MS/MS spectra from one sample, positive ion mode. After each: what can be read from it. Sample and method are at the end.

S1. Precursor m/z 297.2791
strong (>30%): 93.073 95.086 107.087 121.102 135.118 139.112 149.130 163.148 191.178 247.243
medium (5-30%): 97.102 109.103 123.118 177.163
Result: Composition C19H37O2+; not identified further. tR 717 s.

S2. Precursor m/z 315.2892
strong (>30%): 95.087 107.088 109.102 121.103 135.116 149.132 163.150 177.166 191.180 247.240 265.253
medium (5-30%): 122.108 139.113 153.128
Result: C19H39O3+; most likely C19H38O3 as [M+H]+. No structure assigned. tR 720 s.

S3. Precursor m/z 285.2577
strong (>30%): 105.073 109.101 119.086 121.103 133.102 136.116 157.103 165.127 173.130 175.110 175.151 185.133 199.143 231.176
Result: Best ion formula, uncertain: C21H33+. A better scan would help confirm this. Much of the strong signal is not assigned to this ion. tR 722 s.

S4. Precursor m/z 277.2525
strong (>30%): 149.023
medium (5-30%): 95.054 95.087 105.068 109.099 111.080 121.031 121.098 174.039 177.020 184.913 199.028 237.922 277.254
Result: Best ion formula, uncertain: C19H33O+. Much of the strong signal is not assigned to this ion. tR 724 s.

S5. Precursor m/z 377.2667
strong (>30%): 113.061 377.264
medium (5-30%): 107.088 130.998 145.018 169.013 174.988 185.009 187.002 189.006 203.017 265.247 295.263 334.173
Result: Low-mass fragments fit 113.061 C6H9O2+. No confident formula. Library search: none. tR 725 s.

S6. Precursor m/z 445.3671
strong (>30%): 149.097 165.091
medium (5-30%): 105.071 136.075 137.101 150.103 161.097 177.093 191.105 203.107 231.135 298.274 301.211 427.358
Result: Best ion formula, uncertain: C29H49O3+. Confidence 0.88. tR 731 s.
Peaks: 105.071 C8H9+; 149.097 C10H13O+; 161.097 C11H13O+; 165.091 C10H13O2+; 203.107 C13H15O2+; 427.358 C29H47O2+ (H2O lost)

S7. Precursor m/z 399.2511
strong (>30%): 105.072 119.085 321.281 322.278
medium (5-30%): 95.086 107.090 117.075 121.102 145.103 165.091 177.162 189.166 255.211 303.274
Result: Low-mass fragments fit 121.102 C9H13+, 119.085 C9H11+, 95.086 C7H11+. No confident formula. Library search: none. tR 732 s.

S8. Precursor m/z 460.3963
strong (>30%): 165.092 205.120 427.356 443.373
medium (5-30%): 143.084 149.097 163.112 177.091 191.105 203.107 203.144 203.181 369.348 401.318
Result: Precursor loses NH3 to 443.373. Low-mass fragments fit 149.097 C10H13O+. No confident formula. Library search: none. tR 733 s.

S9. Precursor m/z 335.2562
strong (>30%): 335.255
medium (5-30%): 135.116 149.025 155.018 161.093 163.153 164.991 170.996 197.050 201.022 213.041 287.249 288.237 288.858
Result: Composition C19H36NaO3+; not identified further. Another ion of the same compound would help confirm this. tR 736 s.

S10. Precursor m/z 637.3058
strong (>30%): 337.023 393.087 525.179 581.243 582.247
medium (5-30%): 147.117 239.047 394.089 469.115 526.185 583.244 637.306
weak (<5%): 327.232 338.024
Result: Best ion formula, uncertain: C33H51O8P2+. Confidence 0.58. tR 736 s.
Possible structures for C33H50O8P2 [M+H]+ (probability): CC(C)(C)c1ccc(OP2(=O)OCC3(CO2)COP(=O)(Oc2ccc(C(C)(C)C)cc2C(C)(C)C)OC3)c(C(C)(C)C)c1, p=0.47; not listed, p=0.53
Peaks: 147.117 C11H15+; 239.047 C11H12O4P+; 393.087 C15H23O8P2+; 469.115 C21H27O8P2+; 525.179 C25H35O8P2+; 581.243 C29H43O8P2+ (C4H8 lost); 637.306 C33H51O8P2+ (precursor)

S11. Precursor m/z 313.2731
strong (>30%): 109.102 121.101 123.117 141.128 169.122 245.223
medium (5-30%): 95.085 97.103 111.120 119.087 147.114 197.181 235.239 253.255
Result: C19H37O3+; most likely C19H36O3 as [M+H]+. No structure assigned. Likely class: Fatty Acyls. Confidence 0.88. tR 737 s.
Peaks: 95.085 C7H11+; 109.102 C8H13+; 119.087 C9H11+; 121.101 C9H13+; 123.117 C9H15+; 141.128 C9H17O+; 169.122 C10H17O2+; 253.255 C17H33O+ (C2H4O2 lost)

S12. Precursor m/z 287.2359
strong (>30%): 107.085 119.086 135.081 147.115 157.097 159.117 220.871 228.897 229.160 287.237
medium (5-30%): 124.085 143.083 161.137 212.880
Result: Composition C20H31O+; not identified further. Much of the strong signal is not assigned to this ion. tR 740 s.

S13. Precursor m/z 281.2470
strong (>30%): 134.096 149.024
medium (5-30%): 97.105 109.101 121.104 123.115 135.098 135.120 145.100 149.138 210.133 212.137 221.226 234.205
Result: Best ion formula, uncertain: C18H33O2+. Much of the strong signal is not assigned to this ion. tR 743 s.

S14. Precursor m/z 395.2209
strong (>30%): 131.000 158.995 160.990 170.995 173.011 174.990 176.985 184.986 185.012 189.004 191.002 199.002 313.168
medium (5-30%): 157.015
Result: Reads as metal adduct ion. A better scan would help confirm this. Confidence 0.70. tR 748 s.

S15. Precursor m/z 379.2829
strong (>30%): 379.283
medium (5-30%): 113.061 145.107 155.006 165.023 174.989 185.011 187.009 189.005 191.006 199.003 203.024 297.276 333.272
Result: Best ion formula, uncertain: C23H39O4+. tR 750 s.

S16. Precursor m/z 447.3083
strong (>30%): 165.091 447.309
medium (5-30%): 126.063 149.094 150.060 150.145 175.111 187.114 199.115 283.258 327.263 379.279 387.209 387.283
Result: No confident formula. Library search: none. tR 751 s.

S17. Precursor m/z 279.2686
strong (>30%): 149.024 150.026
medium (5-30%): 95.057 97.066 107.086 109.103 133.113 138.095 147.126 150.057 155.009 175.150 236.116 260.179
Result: Low-mass fragments fit 107.086 C8H11+, 97.066 C6H9O+. No confident formula. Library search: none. tR 751 s.

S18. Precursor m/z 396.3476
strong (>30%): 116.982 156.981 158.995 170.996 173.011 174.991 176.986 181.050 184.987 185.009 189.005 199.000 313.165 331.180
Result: Best ion formula, uncertain: C24H46NO3+. A better scan would help confirm this. Much of the strong signal is not assigned to this ion. tR 751 s.

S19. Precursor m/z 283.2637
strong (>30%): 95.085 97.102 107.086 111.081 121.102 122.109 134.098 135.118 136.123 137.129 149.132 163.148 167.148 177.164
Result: C18H35O2+; most likely C18H34O2 as [M+H]+. No structure assigned. tR 753 s.

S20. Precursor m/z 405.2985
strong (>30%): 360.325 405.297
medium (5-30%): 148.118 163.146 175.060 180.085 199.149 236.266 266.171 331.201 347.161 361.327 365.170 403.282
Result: No confident formula. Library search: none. tR 757 s.

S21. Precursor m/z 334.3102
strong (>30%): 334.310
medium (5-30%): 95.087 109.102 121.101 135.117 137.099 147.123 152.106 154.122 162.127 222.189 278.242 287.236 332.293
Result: Best ion formula, uncertain: C22H40NO+. tR 760 s.

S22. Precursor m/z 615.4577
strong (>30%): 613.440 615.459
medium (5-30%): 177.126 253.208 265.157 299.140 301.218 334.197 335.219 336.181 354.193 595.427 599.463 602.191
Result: Best ion formula, uncertain: C36H64NaO6+. tR 761 s.

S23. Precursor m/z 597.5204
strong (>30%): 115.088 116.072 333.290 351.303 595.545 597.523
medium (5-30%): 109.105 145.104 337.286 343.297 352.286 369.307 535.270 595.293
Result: Best ion formula, uncertain: C35H69N2O5+. This spectrum alone may not be enough to confirm it. Confidence 0.54. tR 762 s.
Peaks: 115.088 C5H11N2O+; 116.072 C5H10NO2+; 337.286 C20H37N2O2+; 343.297 C19H39N2O3+; 351.303 C21H39N2O2+; 352.286 C21H38NO3+; 597.523 C35H69N2O5+ (precursor)

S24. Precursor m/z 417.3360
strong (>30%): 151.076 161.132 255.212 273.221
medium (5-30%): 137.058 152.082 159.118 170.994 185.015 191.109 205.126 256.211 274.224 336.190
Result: [M+H]+ of C27H44O3; a weak lead is Tigogenin, CC1CCC2(OC1)OC1CC3C4CCC5CC(O)CCC5(C)C4CCC3(C)C1C2C or something close to it. A better scan would help confirm this. Confidence 0.52. tR 763 s.
Possible structures for C27H44O3 [M+H]+ (probability): Tigogenin, CC1CCC2(OC1)OC1CC3C4CCC5CC(O)CCC5(C)C4CCC3(C)C1C2C, p=0.20; CC1CCC2(OC1)OC1CC3C4CCC5CCC(O)CC5(C)C4CCC3(C)C1C2C, p=0.10; CC1=C(CCC(C)CO)OC2CC3C4CCC5CC(O)CCC5(C)C4CCC3(C)C12, p=0.09; CC1CCC2(OC1)OC1CC3C4CCC5CCCCC5(C)C4CC(O)C3(C)C1C2C, p=0.04; not listed, p=0.57
Peaks: 151.076 C9H11O2+; 159.118 C12H15+; 161.132 C12H17+; 255.212 C19H27+; 273.221 C19H29O+

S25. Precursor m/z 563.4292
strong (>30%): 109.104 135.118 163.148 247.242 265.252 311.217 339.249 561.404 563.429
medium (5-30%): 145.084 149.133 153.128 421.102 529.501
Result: Best ion formula, uncertain: C34H59O6+. Much of the strong signal is not assigned to this ion. tR 764 s.

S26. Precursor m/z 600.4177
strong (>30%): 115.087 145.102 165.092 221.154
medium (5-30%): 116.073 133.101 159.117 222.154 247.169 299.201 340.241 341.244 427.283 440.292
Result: Low-mass fragments fit 159.117 C12H15+, 145.102 C11H13+, 133.101 C10H13+, 115.087 C5H11N2O+. No confident formula. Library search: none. tR 765 s.

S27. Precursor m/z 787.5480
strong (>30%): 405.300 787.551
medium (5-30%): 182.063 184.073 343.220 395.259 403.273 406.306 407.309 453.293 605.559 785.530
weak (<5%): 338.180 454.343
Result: C48H76NaO7+; most likely C48H76O7 as [M+Na]+. No structure assigned. Likely class: Steroids and steroid derivatives. Another ion of the same compound would help confirm this. Confidence 0.72. tR 767 s.

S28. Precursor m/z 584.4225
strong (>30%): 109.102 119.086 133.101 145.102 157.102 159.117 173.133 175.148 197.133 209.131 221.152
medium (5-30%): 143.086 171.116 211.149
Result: Low-mass fragments fit 173.133 C13H17+, 159.117 C12H15+, 157.102 C12H13+, 145.102 C11H13+, 143.086 C11H11+, 133.101 C10H13+, 119.086 C9H11+, 109.102 C8H13+. No confident formula. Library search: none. tR 768 s.

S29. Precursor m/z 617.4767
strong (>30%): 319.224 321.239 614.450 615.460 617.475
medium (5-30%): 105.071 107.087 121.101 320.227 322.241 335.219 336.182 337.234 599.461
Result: Low-mass fragments fit 121.101 C9H13+, 105.071 C8H9+. No confident formula. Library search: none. tR 768 s.

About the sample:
Organism: Homo sapiens
Acquired on: maXis
Study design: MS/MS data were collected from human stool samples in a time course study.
Material: stool
Method: maXis instrument, MS/MS
Study: Human Stool Study from Human Stool
Keywords: Human, Time Course, Stool
Accession: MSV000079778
